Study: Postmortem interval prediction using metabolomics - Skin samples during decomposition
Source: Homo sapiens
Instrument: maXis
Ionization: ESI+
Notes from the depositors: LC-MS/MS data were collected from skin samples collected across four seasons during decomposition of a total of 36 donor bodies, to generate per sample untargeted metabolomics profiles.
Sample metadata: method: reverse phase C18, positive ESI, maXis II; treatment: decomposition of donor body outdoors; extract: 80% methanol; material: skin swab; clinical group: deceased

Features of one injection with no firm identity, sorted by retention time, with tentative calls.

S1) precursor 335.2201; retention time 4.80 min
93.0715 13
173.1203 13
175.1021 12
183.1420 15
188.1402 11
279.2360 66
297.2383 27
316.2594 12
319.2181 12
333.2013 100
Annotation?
Fragments with one fitting formula: 93.0715 C7H9+.

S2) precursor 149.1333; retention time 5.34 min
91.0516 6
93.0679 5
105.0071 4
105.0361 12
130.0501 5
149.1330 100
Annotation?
Best ion formula, uncertain: C11H17+. Possibly formed in the source.

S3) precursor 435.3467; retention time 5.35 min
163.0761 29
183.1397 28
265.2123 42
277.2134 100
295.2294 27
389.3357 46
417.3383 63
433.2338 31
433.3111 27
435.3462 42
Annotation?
Precursor loses H2O to 417.3383.

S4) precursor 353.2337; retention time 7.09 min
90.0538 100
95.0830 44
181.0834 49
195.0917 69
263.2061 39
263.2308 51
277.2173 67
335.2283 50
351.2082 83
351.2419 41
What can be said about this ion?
Fragments with one fitting formula: 90.0538 C3H8NO2+.

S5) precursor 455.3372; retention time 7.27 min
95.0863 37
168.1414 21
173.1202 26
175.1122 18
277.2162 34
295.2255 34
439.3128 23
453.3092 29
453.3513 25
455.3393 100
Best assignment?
Fragments with one fitting formula: 95.0863 C7H11+.

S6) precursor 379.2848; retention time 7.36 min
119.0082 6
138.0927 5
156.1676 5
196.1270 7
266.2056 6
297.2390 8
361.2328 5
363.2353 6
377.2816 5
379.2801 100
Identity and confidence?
Best ion formula, uncertain: C21H40NaO4+. This ion alone may not settle the call.

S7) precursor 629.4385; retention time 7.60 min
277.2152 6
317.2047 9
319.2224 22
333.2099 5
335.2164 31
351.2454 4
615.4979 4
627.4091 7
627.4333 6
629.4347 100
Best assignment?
Best ion formula, uncertain: C36H62NaO7+. This ion alone may not settle the call. (p = 0.56).
Peaks:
  m/z 319.2224 C18H32NaO3+
  m/z 333.2099 C20H29O4+
  m/z 335.2164 C18H32NaO4+
  m/z 629.4347 C36H62NaO7+ precursor
